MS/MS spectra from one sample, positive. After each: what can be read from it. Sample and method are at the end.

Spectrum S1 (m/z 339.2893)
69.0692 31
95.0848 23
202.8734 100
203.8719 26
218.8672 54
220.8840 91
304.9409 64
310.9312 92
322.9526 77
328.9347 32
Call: The ion is C21H39O3+. A better scan would help confirm this. Much of the strong signal is not assigned to this ion. The spectrum may be mixed. Observed at 15.8 min. Collision energy 32.

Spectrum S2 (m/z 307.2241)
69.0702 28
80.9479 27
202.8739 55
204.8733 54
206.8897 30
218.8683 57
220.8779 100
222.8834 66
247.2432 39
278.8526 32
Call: Low-mass fragments fit 69.0702 C5H9+. Observed at 15.8 min. Collision energy 32.

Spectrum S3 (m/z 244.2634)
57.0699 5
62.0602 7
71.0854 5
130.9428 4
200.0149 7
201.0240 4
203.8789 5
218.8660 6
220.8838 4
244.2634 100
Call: C15H34NO+; most likely C15H33NO as [M+H]+. No structure assigned. Observed at 15.8 min. Collision energy 32.

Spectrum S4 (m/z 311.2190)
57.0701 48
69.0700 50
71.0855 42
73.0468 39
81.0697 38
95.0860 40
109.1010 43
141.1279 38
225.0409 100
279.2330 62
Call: Tentative composition C16H32NaO4+. A better scan would help confirm this. The spectrum may be mixed. Observed at 15.8 min. Collision energy 32.

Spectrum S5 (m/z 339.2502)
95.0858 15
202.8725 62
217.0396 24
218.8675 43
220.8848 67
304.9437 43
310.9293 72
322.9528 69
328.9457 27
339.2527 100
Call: Low-mass fragments fit 95.0858 C7H11+. The spectrum may be mixed. Observed at 15.8 min. Collision energy 32.

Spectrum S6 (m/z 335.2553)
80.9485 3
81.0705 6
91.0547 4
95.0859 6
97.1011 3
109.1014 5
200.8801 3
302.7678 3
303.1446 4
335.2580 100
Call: Tentative composition C19H36NaO3+. This ion alone may not settle the call. Confidence 0.81. The spectrum may be mixed. Observed at 15.8 min. Collision energy 32.

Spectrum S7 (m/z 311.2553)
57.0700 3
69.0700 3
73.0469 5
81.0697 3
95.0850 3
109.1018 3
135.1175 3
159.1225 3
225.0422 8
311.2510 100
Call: Low-mass fragments fit 109.1018 C8H13+, 95.0850 C7H11+, 81.0697 C6H9+, 69.0700 C5H9+, 57.0700 C4H9+. The spectrum may be mixed. Observed at 15.8 min. Collision energy 32.

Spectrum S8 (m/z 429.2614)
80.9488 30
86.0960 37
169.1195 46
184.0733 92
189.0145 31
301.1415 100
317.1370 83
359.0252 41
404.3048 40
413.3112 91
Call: Low-mass fragments fit 86.0960 C5H12N+. The spectrum may be mixed. Observed at 15.8 min. Collision energy 32.

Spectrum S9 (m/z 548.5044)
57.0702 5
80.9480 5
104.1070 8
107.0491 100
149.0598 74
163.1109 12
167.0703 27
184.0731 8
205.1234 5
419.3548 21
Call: Likely Irganox 1076, CCCCCCCCCCCCCCCCCCOC(=O)CCc1cc(C(C)(C)C)c(O)c(C(C)(C)C)c1 or a close isomer (C35H62O3, [M+NH4]+). Likely class: Fatty Acyls. Confidence 0.82. Observed at 15.8 min. Collision energy 32.
Ranked candidates for C35H62O3 [M+NH4]+: Irganox 1076, CCCCCCCCCCCCCCCCCCOC(=O)CCc1cc(C(C)(C)C)c(O)c(C(C)(C)C)c1 0.82 | not listed 0.18

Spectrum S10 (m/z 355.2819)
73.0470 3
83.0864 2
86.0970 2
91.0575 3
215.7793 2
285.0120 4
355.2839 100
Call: Likely siloxane background ion. Confidence 0.95. Observed at 15.8 min. Collision energy 32.

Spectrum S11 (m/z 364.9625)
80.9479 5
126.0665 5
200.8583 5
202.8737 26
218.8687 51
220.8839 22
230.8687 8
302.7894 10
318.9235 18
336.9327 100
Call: Likely inorganic or metal-containing ion. Confidence 0.80. The spectrum may be mixed. Observed at 15.9 min. Collision energy 32.

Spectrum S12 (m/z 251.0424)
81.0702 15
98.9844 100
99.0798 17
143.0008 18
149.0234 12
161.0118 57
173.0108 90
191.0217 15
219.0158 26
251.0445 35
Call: Likely metal adduct ion. Confidence 0.53. Observed at 15.9 min. Collision energy 32.

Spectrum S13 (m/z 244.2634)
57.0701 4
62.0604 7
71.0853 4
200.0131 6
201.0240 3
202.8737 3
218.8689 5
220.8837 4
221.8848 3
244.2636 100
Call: C15H34NO+; most likely C15H33NO as [M+H]+. No structure assigned. Observed at 15.9 min. Collision energy 32.

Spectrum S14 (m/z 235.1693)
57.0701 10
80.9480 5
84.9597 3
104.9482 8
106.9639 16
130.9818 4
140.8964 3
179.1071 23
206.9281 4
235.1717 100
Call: Precursor loses C4H8 to 179.1071. Low-mass fragments fit 57.0701 C4H9+. The spectrum may be mixed. Observed at 15.9 min. Collision energy 32.

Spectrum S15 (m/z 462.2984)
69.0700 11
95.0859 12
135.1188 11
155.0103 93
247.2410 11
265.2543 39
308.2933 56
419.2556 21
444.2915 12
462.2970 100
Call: The ion is C23H45NO6P+. This ion alone may not settle the call. Observed at 15.9 min. Collision energy 32.

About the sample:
Acquired on: Thermo Q Exactive HF-X Orbitrap
This injection: run type: pooled QC; chromatography: Reversed phase; Acquity UPLC HSS T3 C18 (100 x 2.1mm, 1.8um); material: Seminal plasma
Title: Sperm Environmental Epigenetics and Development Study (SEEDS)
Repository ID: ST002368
